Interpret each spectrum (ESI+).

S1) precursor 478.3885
88.113 <100> [C5H14N+]  418.823 <8>  427.828 <13>  478.388 <22> [precursor]
Interpretation: Ion formula probably C29H52NO4+. Class: Steroids and steroid derivatives. A better scan would help confirm this. Retention time: 516 s.

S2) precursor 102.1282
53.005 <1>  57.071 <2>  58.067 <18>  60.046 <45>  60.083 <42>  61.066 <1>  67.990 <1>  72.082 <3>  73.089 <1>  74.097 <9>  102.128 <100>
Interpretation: Ion formula probably C6H16N+. Retention time: 531 s.

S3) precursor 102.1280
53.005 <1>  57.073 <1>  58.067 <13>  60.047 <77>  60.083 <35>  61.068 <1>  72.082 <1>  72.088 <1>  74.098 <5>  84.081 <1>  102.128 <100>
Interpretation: Ion formula probably C6H16N+. Much of the strong signal is not assigned to this ion. Retention time: 482 s.

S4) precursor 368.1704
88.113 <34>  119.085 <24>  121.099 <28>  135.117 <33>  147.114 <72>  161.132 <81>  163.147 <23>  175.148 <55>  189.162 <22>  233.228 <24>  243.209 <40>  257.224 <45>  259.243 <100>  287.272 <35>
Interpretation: Small ions: 161.132 C12H17+, 135.117 C10H15+, 119.085 C9H11+. No formula scored well. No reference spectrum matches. Retention time: 644 s.

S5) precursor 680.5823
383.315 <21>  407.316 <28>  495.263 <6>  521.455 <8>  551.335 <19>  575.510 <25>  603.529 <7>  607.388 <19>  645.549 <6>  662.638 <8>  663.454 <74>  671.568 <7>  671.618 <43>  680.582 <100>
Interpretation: Composition C41H78NO6+; not identified further. Retention time: 514 s.

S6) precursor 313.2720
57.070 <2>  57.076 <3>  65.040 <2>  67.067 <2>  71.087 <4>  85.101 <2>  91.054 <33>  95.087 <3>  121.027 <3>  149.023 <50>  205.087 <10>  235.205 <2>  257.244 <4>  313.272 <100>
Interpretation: Composition C19H37O3+; not identified further. Retention time: 449 s.

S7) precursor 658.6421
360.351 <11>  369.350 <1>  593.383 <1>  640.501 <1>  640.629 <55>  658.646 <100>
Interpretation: Likely inorganic or metal-containing ion. A better scan would help confirm this. Retention time: 557 s.

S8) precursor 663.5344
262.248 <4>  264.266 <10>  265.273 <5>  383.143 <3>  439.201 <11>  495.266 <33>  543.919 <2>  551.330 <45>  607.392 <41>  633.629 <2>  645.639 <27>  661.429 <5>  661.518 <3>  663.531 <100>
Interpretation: Composition C39H76KO5+; not identified further. Another ion of the same compound would help confirm this. Retention time: 532 s.

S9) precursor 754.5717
184.072 <1>  271.242 <1>  294.317 <1>  335.259 <1>  337.274 <1>  363.289 <32> [C23H39O3+]  369.356 <1>  392.293 <16>  418.310 <1>  486.302 <2>  613.557 <7> [C41H73O3+]  695.521 <3>  736.572 <2>  754.575 <100> [precursor]
Interpretation: A weak lead: PE O-38:4, C43H80NO7P, [M+H]+. Retention time: 455 s.

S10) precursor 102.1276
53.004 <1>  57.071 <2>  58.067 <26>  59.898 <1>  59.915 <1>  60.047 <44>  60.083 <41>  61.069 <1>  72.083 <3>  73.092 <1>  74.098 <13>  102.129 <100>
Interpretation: Ion formula probably C6H16N+. Much of the strong signal is not assigned to this ion. Retention time: 587 s.

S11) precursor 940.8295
88.112 <22>  575.503 <1> [C37H67O4+]  597.485 <1> [C39H65O4+]  599.503 <1> [C39H67O4+]  603.535 <3> [C39H71O4+]  625.520 <1> [C41H69O4+]  629.550 <5> [C41H73O4+]  631.568 <1> [C41H75O4+]  645.484 <2>  647.498 <1>  669.486 <2>  923.773 <2>  925.725 <22>  940.832 <100> [precursor]
Interpretation: Ion formula probably C60H110NO6+. Retention time: 604 s.

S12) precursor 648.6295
252.271 <1>  264.266 <8>  266.283 <6> [C18H36N+]  280.264 <1>  282.278 <3> [C18H36NO+]  282.294 <1>  284.298 <6>  342.310 <2>  600.605 <2>  612.597 <2>  630.541 <2>  630.557 <3>  630.618 <53> [C42H80NO2+]  648.631 <100> [precursor]
Interpretation: A weak lead: Cer 42:2;O2, C42H81NO3, [M+H]+. Retention time: 497 s.

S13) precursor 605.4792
71.086 <1>  167.105 <1>  275.201 <2> [C18H27O2+]  293.210 <19> [C18H29O3+]  587.470 <1>  603.546 <1>  605.478 <100> [precursor]
Interpretation: Ion formula probably C37H65O6+. Retention time: 539 s.

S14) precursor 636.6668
268.300 <23> [C18H38N+]  286.310 <5> [C18H40NO+]  368.389 <9> [C24H50NO+]  618.655 <27> [C42H84NO+]  619.638 <1>  636.666 <100> [precursor]
Interpretation: [M+H]+ of C42H85NO2; a weak lead is N-[(2S,3R)-3-hydroxyoctadecan-2-yl]tetracosanamide, CCCCCCCCCCCCCCCCCCCCCCCC(=O)NC(C)C(O)CCCCCCCCCCCCCCC or something close to it. Retention time: 559 s.
Candidates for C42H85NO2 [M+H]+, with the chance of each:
N-[(2S,3R)-3-hydroxyoctadecan-2-yl]tetracosanamide, CCCCCCCCCCCCCCCCCCCCCCCC(=O)NC(C)C(O)CCCCCCCCCCCCCCC (53%)
N-(1-hydroxyoctadecan-2-yl)tetracosanamide, CCCCCCCCCCCCCCCCCCCCCCCC(=O)NC(CO)CCCCCCCCCCCCCCCC (5%)
not listed (42%)

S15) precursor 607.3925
327.078 <4>  383.141 <9> [C22H24O4P+]  439.202 <23> [C26H32O4P+]  495.265 <65> [C30H40O4P+]  551.328 <52> [C34H48O4P+]  607.391 <100> [precursor]
Interpretation: Likely formula C38H55O4P ([M+H]+, ion C38H56O4P+). Retention time: 457 s.
Candidates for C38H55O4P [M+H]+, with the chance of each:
CC(C)(C)c1ccc(OP(=O)(Oc2ccc(C(C)(C)C)cc2C(C)(C)C)Oc2ccc(C(C)(C)C)cc2C(C)(C)C)cc1 (in silico) (16%)
(2-tert-butylphenyl) bis(2,4-ditert-butylphenyl) phosphate, CC(C)(C)c1ccc(OP(=O)(Oc2ccccc2C(C)(C)C)Oc2ccc(C(C)(C)C)cc2C(C)(C)C)c(C(C)(C)C)c1 (4%)
not listed (80%)

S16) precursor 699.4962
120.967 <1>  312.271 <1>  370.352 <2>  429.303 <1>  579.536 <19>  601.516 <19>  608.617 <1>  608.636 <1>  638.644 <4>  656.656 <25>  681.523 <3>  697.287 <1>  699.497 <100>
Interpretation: Ion formula probably C37H73NaO8P+. A better scan would help confirm this. Retention time: 535 s.

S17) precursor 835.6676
626.585 <1>  652.601 <15> [C44H78NO2+]  776.594 <28> [C46H83NO6P+]  832.977 <1>  835.667 <100> [precursor]
Interpretation: Likely the lipid SM 44:5;O2 (C49H92N2O6P, [M]+). Retention time: 465 s.

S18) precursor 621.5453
247.240 <2> [C18H31+]  262.253 <10>  263.257 <9>  265.253 <4> [C18H33O+]  339.289 <20> [C21H39O3+]  341.306 <3> [C21H41O3+]  511.501 <1>  529.495 <4> [C36H65O2+]  561.521 <1>  573.583 <2>  585.582 <4>  603.534 <39> [C39H71O4+]  603.592 <31>  621.545 <100> [precursor]
Interpretation: Ion formula probably C39H73O5+. Retention time: 485 s.

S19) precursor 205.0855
63.928 <2>  65.040 <5>  78.956 <2>  93.043 <1>  119.978 <4>  121.029 <10> [C7H5O2+]  132.081 <1>  134.098 <2>  140.960 <2>  149.023 <100> [C8H5O3+]  163.967 <14>  169.970 <3>
Interpretation: [M+H-H2O]+ of C12H14O4; probably Monobutyl phthalate, CCCCOC(=O)c1ccccc1C(=O)O or a near isomer. Retention time: 513 s.
Candidates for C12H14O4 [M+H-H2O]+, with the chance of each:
Monobutyl phthalate, CCCCOC(=O)c1ccccc1C(=O)O (39%)
not listed (61%)

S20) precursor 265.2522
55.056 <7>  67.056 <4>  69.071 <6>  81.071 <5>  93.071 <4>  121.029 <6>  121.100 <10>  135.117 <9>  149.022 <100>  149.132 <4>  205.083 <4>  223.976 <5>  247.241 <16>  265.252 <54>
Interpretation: Composition C18H33O+; not identified further. Much of the strong signal is not assigned to this ion. Retention time: 635 s.

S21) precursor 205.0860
63.931 <2>  65.042 <5>  93.034 <7>  121.028 <11> [C7H5O2+]  122.942 <6>  149.023 <100> [C8H5O3+]  150.947 <3>  163.968 <11>  187.991 <4>
Interpretation: [M+H-H2O]+ of C12H14O4; probably Monobutyl phthalate, CCCCOC(=O)c1ccccc1C(=O)O or a near isomer. Class: Benzene and substituted derivatives. Retention time: 482 s.
Candidates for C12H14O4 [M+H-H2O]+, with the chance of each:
Monobutyl phthalate, CCCCOC(=O)c1ccccc1C(=O)O (39%)
not listed (61%)

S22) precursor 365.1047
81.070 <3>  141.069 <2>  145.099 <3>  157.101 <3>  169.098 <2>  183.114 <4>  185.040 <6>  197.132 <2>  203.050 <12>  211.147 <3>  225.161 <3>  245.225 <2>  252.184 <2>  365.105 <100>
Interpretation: Ion formula probably C12H22NaO11+. A better scan would help confirm this. Retention time: 572 s.

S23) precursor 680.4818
327.077 <1>  383.141 <2>  439.203 <9> [C26H32O4P+]  495.265 <30> [C30H40O4P+]  551.329 <41> [C34H48O4P+]  607.391 <57> [C38H56O4P+]  661.319 <2>  663.454 <100> [C42H64O4P+]  680.482 <13> [precursor]
Interpretation: [M+NH4]+ of C42H63O4P, probably Tris(2,4-di-tert-butylphenyl)phosphate, CC(C)(C)c1ccc(OP(=O)(Oc2ccc(C(C)(C)C)cc2C(C)(C)C)Oc2ccc(C(C)(C)C)cc2C(C)(C)C)c(C(C)(C)C)c1. Class: Organic phosphoric acids and derivatives. Retention time: 457 s.
Candidates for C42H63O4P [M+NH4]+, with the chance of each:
Tris(2,4-di-tert-butylphenyl)phosphate, CC(C)(C)c1ccc(OP(=O)(Oc2ccc(C(C)(C)C)cc2C(C)(C)C)Oc2ccc(C(C)(C)C)cc2C(C)(C)C)c(C(C)(C)C)c1 (73%)
tris(3,5-ditert-butylphenyl) phosphate, CC(C)(C)c1cc(OP(=O)(Oc2cc(C(C)(C)C)cc(C(C)(C)C)c2)Oc2cc(C(C)(C)C)cc(C(C)(C)C)c2)cc(C(C)(C)C)c1 (4%)
not listed (23%)

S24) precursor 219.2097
79.055 <21>  81.070 <6> [C6H9+]  91.054 <13> [C7H7+]  93.070 <17> [C7H9+]  95.085 <9> [C7H11+]  98.975 <59>  105.071 <6>  107.086 <45> [C8H11+]  121.100 <29> [C9H13+]  135.115 <12>  149.132 <9> [C11H17+]  159.033 <22>  163.147 <14> [C12H19+]  219.210 <100> [precursor]
Interpretation: Ion formula probably C16H27+. Retention time: 643 s.

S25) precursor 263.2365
67.055 <14>  79.055 <4> [C6H7+]  81.071 <10> [C6H9+]  91.055 <5> [C7H7+]  95.086 <11> [C7H11+]  109.101 <5> [C8H13+]  121.101 <5> [C9H13+]  123.116 <5> [C9H15+]  133.101 <7> [C10H13+]  147.116 <4> [C11H15+]  161.132 <5> [C12H17+]  165.164 <6> [C12H21+]  245.226 <35> [C18H29+]  263.237 <100> [precursor]
Interpretation: Composition C18H31O+; not identified further. Class: Fatty Acyls. Retention time: 625 s.

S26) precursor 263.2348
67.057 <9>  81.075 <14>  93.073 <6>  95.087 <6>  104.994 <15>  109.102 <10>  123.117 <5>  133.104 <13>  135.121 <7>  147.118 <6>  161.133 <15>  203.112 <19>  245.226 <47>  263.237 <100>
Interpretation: Small ions: 123.117 C9H15+. No formula scored well. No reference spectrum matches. Retention time: 462 s.

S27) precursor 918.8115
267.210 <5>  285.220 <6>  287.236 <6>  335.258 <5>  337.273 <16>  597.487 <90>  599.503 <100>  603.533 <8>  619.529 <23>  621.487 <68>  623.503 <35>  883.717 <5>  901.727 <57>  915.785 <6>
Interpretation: Ion formula probably C57H108NO7+. Retention time: 587 s.

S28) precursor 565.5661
281.295 <9> [C18H37N2+]  282.280 <27> [C18H36NO+]  299.306 <10> [C18H39N2O+]  309.327 <11> [C20H41N2+]  310.311 <30> [C20H40NO+]  327.337 <11> [C20H43N2O+]  547.561 <2>  563.739 <1>  565.568 <100> [precursor]
Interpretation: [M+H]+ of C36H72N2O2; a weak lead is N-[2-(hexadecanoylamino)ethyl]octadecanamide, CCCCCCCCCCCCCCCCCC(=O)NCCNC(=O)CCCCCCCCCCCCCCC or something close to it. Class: Fatty Acyls. Retention time: 462 s.
Candidates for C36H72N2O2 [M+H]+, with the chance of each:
N-[2-(hexadecanoylamino)ethyl]octadecanamide, CCCCCCCCCCCCCCCCCC(=O)NCCNC(=O)CCCCCCCCCCCCCCC (58%)
not listed (42%)

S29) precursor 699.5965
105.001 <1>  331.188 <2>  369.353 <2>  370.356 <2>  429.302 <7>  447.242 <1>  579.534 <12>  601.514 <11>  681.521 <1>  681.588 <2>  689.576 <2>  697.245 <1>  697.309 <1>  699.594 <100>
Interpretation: Likely inorganic or metal-containing ion. Retention time: 545 s.

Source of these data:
Run type: pooled QC
Method: QTOF positive mode
Title: Metabolomics Workbench ST000685 - GNPS - Lipidomics analysis for human liver cell lines
Accession: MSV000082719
